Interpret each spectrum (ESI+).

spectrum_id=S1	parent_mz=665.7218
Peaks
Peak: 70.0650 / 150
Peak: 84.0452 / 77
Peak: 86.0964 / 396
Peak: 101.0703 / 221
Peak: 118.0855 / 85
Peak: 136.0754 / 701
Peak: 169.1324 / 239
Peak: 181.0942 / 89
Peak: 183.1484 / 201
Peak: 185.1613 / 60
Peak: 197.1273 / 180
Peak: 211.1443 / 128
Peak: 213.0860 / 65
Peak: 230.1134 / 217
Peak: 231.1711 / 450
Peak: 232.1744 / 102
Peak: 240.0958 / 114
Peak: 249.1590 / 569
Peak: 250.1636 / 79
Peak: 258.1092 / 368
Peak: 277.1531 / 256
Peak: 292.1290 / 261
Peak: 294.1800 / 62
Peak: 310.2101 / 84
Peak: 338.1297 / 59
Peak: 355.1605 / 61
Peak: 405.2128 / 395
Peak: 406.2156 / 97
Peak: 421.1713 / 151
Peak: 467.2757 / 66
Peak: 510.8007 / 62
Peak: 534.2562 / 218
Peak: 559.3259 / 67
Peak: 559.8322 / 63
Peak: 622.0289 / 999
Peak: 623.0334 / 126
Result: Small ions: 118.0855 C5H12NO2+, 101.0703 C4H9N2O+, 86.0964 C5H12N+, 84.0452 C4H6NO+, 70.0650 C4H8N+. Often a marker: 86.0964 (leucine or isoleucine immonium); isomers are possible. It comes off at 5.0 min.

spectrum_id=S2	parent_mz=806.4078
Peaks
Peak: 120.0792 / 109 C8H10N+
Peak: 141.1022 / 100 C7H13N2O+
Peak: 166.0850 / 78 C9H12NO2+
Peak: 169.0968 / 283 C8H13N2O2+
Peak: 199.1070 / 93 C9H15N2O3+
Peak: 217.1370 / 56
Peak: 227.1025 / 643
Peak: 228.1036 / 67
Peak: 229.1091 / 42
Peak: 245.1283 / 85 C14H17N2O2+
Peak: 265.1530 / 146 C14H21N2O3+
Peak: 298.1537 / 66 C17H20N3O2+
Peak: 316.1671 / 146 C22H22NO+
Peak: 317.1696 / 43
Peak: 326.1705 / 471
Peak: 327.1744 / 94
Peak: 344.1816 / 35
Peak: 374.1708 / 94
Peak: 397.2082 / 89
Peak: 413.2179 / 61
Peak: 445.2413 / 42
Peak: 471.2280 / 67 C29H31N2O4+
Peak: 473.2401 / 134
Peak: 491.2502 / 769
Peak: 492.2543 / 255
Peak: 493.2562 / 36
Peak: 542.2582 / 136
Peak: 543.2605 / 53
Peak: 570.2957 / 36
Peak: 613.3313 / 93
Peak: 638.3179 / 121
Peak: 639.3219 / 61
Peak: 641.3305 / 237
Peak: 642.3348 / 91
Peak: 735.3694 / 39 C38H51N6O9+ (C3H5NO lost)
Peak: 806.4090 / 999 C41H56N7O10+ precursor
Result: [M+H]+ of C41H55N7O10; probably CC(N)C(=O)N1CCCC1C(=O)NC(Cc1ccccc1)C(=O)N1CCCC1C(=O)NC(CCC(=O)O)C(=O)NC(C(=O)NC(Cc1ccccc1)C(=O)O)C(C)C or a near isomer. Confidence 0.74. It comes off at 4.5 min.
Candidates for C41H55N7O10 [M+H]+, with the chance of each: CC(N)C(=O)N1CCCC1C(=O)NC(Cc1ccccc1)C(=O)N1CCCC1C(=O)NC(CCC(=O)O)C(=O)NC(C(=O)NC(Cc1ccccc1)C(=O)O)C(C)C (74%) | something else (26%)

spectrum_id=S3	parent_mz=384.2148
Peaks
Peak: 86.0964 / 63 C5H12N+
Peak: 104.1067 / 223 C5H14NO+
Peak: 124.9996 / 103 C2H6O4P+
Peak: 127.1116 / 32
Peak: 129.1011 / 25
Peak: 130.0636 / 23
Peak: 136.0748 / 55 C8H10NO+
Peak: 166.0637 / 23
Peak: 184.0726 / 999 C5H15NO4P+
Peak: 185.0750 / 40
Peak: 200.2381 / 124
Peak: 201.1495 / 80
Peak: 202.1092 / 32
Peak: 341.2554 / 23
Peak: 366.2021 / 36
Peak: 384.2163 / 69 C16H35NO7P+ precursor
Result: A weak lead: LPC 8:0, C16H34NO7P, [M+H]+. Confidence 0.60. It comes off at 4.5 min.

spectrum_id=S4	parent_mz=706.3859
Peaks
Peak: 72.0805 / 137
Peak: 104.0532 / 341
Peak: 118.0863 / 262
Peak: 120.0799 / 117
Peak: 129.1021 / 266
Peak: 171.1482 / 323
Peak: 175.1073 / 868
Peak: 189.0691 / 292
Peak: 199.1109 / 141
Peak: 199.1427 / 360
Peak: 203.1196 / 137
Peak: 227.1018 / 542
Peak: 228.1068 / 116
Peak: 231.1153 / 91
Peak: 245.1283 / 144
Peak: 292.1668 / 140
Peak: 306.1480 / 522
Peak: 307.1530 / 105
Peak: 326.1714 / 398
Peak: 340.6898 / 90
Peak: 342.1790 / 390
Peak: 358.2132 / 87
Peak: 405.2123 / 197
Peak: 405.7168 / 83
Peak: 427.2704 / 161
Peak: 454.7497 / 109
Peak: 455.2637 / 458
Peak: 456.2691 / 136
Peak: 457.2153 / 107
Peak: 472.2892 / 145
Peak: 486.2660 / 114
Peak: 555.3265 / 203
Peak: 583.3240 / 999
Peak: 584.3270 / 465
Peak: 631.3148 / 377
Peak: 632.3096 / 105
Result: Small ions: 120.0799 C8H10N+, 118.0863 C5H12NO2+, 72.0805 C4H10N+. It comes off at 4.9 min.

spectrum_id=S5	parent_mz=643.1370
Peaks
Peak: 133.0843 / 40
Peak: 183.1494 / 123 C10H19N2O+
Peak: 205.0987 / 41
Peak: 211.1453 / 93
Peak: 233.0925 / 25
Peak: 318.1787 / 30
Peak: 333.0629 / 999
Peak: 334.0648 / 175
Peak: 335.0612 / 53
Peak: 355.1635 / 36
Peak: 415.2334 / 112
Peak: 468.2465 / 30
Peak: 567.3166 / 29
Result: Ion formula probably C24H28N8NaO8S2+. This scan alone may not settle the call. Confidence 0.78. It comes off at 4.4 min.

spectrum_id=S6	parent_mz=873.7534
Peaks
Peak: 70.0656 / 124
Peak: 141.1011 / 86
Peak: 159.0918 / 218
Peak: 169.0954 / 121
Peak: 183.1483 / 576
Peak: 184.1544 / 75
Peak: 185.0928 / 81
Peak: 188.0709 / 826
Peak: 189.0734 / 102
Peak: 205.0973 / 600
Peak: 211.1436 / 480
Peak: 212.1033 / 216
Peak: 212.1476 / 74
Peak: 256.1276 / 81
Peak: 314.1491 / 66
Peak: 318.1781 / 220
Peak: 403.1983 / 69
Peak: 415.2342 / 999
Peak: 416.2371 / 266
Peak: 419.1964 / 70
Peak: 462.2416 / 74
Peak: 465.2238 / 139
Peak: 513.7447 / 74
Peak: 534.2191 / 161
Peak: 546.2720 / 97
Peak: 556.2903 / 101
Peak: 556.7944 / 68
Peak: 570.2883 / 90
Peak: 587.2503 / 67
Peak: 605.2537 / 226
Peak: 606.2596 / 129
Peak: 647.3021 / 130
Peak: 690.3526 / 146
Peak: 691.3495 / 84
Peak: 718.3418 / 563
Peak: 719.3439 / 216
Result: Small ions: 70.0656 C4H8N+. It comes off at 4.6 min.

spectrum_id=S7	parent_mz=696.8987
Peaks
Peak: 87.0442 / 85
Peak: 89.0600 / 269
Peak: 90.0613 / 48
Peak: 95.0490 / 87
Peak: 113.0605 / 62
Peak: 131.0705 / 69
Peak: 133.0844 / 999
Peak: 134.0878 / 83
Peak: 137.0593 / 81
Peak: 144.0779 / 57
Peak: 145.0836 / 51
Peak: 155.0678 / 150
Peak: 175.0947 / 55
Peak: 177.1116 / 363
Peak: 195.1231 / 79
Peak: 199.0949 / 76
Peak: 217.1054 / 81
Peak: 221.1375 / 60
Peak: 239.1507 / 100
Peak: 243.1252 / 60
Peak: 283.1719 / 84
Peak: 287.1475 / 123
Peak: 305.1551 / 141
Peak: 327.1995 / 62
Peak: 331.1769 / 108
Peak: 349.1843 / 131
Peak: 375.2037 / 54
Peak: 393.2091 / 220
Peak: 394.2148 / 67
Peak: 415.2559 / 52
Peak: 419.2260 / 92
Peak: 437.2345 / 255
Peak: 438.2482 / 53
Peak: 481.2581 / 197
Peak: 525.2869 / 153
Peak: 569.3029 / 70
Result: Small ions: 131.0705 C6H11O3+, 113.0605 C6H9O2+, 89.0600 C4H9O2+, 87.0442 C4H7O2+. Often a marker: 89.0600 (polyethylene glycol unit); isomers are possible. It comes off at 4.5 min.

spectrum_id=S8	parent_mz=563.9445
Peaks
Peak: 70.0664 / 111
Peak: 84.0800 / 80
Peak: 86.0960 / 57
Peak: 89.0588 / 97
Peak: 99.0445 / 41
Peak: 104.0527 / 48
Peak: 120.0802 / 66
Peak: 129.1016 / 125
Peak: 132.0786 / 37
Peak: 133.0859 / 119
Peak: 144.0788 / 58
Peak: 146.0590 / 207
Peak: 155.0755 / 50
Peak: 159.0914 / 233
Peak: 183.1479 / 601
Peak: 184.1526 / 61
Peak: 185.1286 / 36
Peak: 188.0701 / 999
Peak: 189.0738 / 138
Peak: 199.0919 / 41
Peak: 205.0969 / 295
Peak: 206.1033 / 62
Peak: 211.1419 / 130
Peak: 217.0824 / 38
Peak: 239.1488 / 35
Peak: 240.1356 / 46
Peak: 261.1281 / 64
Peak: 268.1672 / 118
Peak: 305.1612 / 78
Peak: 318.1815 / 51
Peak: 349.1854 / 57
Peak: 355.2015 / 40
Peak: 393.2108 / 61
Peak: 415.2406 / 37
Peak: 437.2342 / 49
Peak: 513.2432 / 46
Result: Small ions: 120.0802 C8H10N+, 89.0588 C4H9O2+, 86.0960 C5H12N+, 84.0800 C5H10N+. It comes off at 4.2 min.

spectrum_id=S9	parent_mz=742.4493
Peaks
Peak: 86.0960 / 50 C5H12N+
Peak: 120.0804 / 45 C8H10N+
Peak: 127.0862 / 158 C6H11N2O+
Peak: 155.0812 / 475 C7H11N2O2+
Peak: 183.1486 / 541 C10H19N2O+
Peak: 184.1524 / 70
Peak: 211.1440 / 799 C11H19N2O2+
Peak: 212.1468 / 93
Peak: 217.1337 / 56 C13H17N2O+
Peak: 231.1705 / 283 C11H23N2O3+
Peak: 232.1716 / 46
Peak: 245.1286 / 124 C14H17N2O2+
Peak: 274.1556 / 85
Peak: 284.1395 / 182
Peak: 296.2323 / 55 C16H30N3O2+
Peak: 302.1488 / 237 C16H20N3O3+
Peak: 324.2289 / 431
Peak: 325.2317 / 78
Peak: 358.2116 / 60 C20H28N3O3+
Peak: 370.2130 / 90
Peak: 371.2107 / 138
Peak: 399.2037 / 338
Peak: 400.2070 / 83
Peak: 441.3079 / 999
Peak: 442.3098 / 251
Peak: 484.2907 / 256
Peak: 485.2936 / 58
Peak: 512.2871 / 306 C27H38N5O5+
Peak: 513.2903 / 117
Peak: 588.3754 / 56
Peak: 597.3758 / 217
Peak: 598.3781 / 76
Peak: 625.3715 / 311
Peak: 626.3724 / 107
Peak: 724.4408 / 43 C38H58N7O7+ (H2O lost)
Peak: 742.4509 / 604 C38H60N7O8+ precursor
Result: [M+H]+ of C38H59N7O8; a weak lead is CCC(C)C(NC(=O)C(NC(=O)C1CCCN1C(=O)C(Cc1ccccc1)NC(=O)C1CCCN1C(=O)CN)C(C)CC)C(=O)NC(C(=O)O)C(C)C or something close to it. Confidence 0.52. It comes off at 4.7 min.
Candidates for C38H59N7O8 [M+H]+, with the chance of each: CCC(C)C(NC(=O)C(NC(=O)C1CCCN1C(=O)C(Cc1ccccc1)NC(=O)C1CCCN1C(=O)CN)C(C)CC)C(=O)NC(C(=O)O)C(C)C (42%) | CCC(C)C(NC(=O)C1CCCN1C(=O)C(Cc1ccccc1)NC(=O)C1CCCN1C(=O)CN)C(=O)NC(CC(C)C)C(=O)NC(C(=O)O)C(C)C (12%) | something else (46%)

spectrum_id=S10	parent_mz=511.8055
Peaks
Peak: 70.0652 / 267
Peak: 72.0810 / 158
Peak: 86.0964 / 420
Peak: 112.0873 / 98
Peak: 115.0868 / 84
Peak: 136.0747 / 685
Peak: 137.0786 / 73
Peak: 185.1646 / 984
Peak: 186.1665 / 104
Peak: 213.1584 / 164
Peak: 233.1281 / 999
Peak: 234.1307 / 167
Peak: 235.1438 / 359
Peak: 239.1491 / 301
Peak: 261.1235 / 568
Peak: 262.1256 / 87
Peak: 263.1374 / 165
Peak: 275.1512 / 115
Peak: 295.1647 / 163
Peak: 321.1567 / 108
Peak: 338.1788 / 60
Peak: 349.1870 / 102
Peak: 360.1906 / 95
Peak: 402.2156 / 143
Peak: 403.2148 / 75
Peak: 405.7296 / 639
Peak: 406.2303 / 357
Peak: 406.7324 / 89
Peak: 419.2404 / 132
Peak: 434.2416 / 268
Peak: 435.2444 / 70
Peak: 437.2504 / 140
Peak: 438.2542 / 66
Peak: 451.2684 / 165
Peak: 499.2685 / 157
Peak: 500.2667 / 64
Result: Small ions: 115.0868 C5H11N2O+, 86.0964 C5H12N+, 72.0810 C4H10N+, 70.0652 C4H8N+. Often a marker: 86.0964 (leucine or isoleucine immonium), 70.0652 (proline immonium); isomers are possible. It comes off at 4.3 min.

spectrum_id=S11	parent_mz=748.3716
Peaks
Peak: 70.0654 / 30
Peak: 86.0959 / 26
Peak: 104.0522 / 91 C4H10NS+
Peak: 175.1083 / 35
Peak: 183.1487 / 413 C10H19N2O+
Peak: 184.1495 / 30
Peak: 185.0921 / 151 C8H13N2O3+
Peak: 186.0956 / 26
Peak: 188.0695 / 40
Peak: 203.1029 / 88
Peak: 204.1110 / 23
Peak: 205.0963 / 146 C11H13N2O2+
Peak: 211.1440 / 508 C11H19N2O2+
Peak: 212.1476 / 55
Peak: 229.1006 / 26
Peak: 272.1075 / 26
Peak: 300.1534 / 23
Peak: 314.1163 / 39
Peak: 316.1333 / 156
Peak: 318.1803 / 202 C17H24N3O3+
Peak: 319.1842 / 52
Peak: 334.1439 / 52
Peak: 342.1841 / 70
Peak: 413.1870 / 25
Peak: 413.2405 / 23
Peak: 415.1630 / 29
Peak: 415.2335 / 999
Peak: 416.2368 / 207
Peak: 417.2400 / 31
Peak: 431.1989 / 93
Peak: 432.2040 / 23
Peak: 516.2880 / 46
Peak: 544.2799 / 68
Peak: 546.2747 / 170
Peak: 547.2748 / 44
Peak: 748.3751 / 86 C35H54N7O9S+ precursor
Result: [M+H]+ of C35H53N7O9S; a weak lead is CSCCC(NC(=O)C(NC(=O)C(N)C(C)O)C(C)O)C(=O)N1CCCC1C(=O)NC(CC(C)C)C(=O)NC(Cc1c[nH]c2ccccc12)C(=O)O or something close to it. Likely class: Carboxylic acids and derivatives. Confidence 0.56. It comes off at 4.4 min.
Candidates for C35H53N7O9S [M+H]+, with the chance of each: CSCCC(NC(=O)C(NC(=O)C(N)C(C)O)C(C)O)C(=O)N1CCCC1C(=O)NC(CC(C)C)C(=O)NC(Cc1c[nH]c2ccccc12)C(=O)O (56%) | CCC(C)C(NC(=O)C1CCCN1C(=O)C(CCSC)NC(=O)C(NC(=O)C(N)C(C)O)C(C)O)C(=O)NC(Cc1c[nH]c2ccccc12)C(=O)O (in silico) (5%) | something else (39%)

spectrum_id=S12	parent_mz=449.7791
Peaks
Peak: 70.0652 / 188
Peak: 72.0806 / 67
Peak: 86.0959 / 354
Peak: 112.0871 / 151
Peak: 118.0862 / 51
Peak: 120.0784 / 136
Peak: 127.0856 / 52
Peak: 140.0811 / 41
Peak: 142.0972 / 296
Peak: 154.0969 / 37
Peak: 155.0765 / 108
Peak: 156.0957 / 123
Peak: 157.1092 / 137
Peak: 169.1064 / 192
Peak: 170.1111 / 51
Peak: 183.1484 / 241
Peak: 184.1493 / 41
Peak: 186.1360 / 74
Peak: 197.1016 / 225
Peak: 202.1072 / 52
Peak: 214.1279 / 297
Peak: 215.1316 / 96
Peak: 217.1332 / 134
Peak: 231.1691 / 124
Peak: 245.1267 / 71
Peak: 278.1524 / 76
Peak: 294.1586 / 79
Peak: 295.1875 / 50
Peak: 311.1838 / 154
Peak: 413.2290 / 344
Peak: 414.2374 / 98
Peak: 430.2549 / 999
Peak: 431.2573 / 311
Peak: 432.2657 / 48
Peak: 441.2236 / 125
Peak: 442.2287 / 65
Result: Small ions: 118.0862 C5H12NO2+, 86.0959 C5H12N+, 72.0806 C4H10N+, 70.0652 C4H8N+. Often a marker: 86.0959 (leucine or isoleucine immonium), 70.0652 (proline immonium); isomers are possible. It comes off at 4.5 min.

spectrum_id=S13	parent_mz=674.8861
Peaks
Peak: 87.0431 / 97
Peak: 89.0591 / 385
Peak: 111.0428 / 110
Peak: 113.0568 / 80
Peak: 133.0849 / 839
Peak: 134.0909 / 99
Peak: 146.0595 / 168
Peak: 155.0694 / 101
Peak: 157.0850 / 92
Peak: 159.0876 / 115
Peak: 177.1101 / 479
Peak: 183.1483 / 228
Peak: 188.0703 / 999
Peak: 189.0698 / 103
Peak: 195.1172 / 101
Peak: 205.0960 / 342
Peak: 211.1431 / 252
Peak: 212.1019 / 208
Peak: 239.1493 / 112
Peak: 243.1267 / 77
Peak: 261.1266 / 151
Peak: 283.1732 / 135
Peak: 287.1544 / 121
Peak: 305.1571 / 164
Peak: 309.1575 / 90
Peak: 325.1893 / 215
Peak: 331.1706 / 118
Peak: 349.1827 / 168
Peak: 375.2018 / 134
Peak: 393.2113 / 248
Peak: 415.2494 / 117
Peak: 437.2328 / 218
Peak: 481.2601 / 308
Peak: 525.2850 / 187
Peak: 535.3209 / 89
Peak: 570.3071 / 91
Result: Small ions: 89.0591 C4H9O2+, 87.0431 C4H7O2+. Often a marker: 89.0591 (polyethylene glycol unit); isomers are possible. It comes off at 4.4 min.

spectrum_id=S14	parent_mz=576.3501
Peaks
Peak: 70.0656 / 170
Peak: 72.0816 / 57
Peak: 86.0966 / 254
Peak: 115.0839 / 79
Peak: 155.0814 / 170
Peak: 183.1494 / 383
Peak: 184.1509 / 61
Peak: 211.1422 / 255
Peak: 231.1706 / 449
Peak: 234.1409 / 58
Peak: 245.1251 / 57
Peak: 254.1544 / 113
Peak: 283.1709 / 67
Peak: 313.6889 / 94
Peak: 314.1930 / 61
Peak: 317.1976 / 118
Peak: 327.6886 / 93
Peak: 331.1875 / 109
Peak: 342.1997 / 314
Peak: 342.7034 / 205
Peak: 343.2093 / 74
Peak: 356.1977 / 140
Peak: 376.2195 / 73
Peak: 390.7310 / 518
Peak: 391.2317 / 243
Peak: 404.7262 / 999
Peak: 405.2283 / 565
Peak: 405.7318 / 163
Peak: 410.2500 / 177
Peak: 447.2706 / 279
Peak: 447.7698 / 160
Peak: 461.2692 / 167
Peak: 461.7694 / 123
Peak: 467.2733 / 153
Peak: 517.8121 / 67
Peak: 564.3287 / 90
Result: Small ions: 86.0966 C5H12N+, 72.0816 C4H10N+, 70.0656 C4H8N+. Often a marker: 86.0966 (leucine or isoleucine immonium), 70.0656 (proline immonium); isomers are possible. It comes off at 4.6 min.

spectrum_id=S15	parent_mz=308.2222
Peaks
Peak: 136.0776 / 83
Peak: 262.2179 / 141
Peak: 290.2099 / 728 C18H28NO2+ (H2O lost)
Peak: 291.2151 / 164
Peak: 308.2208 / 999 C18H30NO3+ precursor
Result: C18H30NO3+; most likely C18H29NO3 as [M+H]+. No structure assigned. This scan alone may not settle the call. Confidence 0.91. It comes off at 4.7 min.
Candidates for C18H29NO3 [M+H]+, with the chance of each: CCCCCc1nc(CCCCCCCC(=O)O)ccc1O (in silico) (6%) | 1-hydroxy-12-(5-hydroxy-6-methylpyridin-2-yl)dodecan-6-one, Cc1nc(CCCCCCC(=O)CCCCCO)ccc1O (4%) | something else (90%)

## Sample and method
Source given for the study: food metagenome
Instrument: maXis
Study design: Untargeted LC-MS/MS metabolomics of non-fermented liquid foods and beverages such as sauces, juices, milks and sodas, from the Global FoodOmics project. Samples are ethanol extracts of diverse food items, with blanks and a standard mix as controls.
Extract: ethanol
Method: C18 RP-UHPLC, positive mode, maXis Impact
Data set: GFOP - Food - Plate8 normalLQ
Accession: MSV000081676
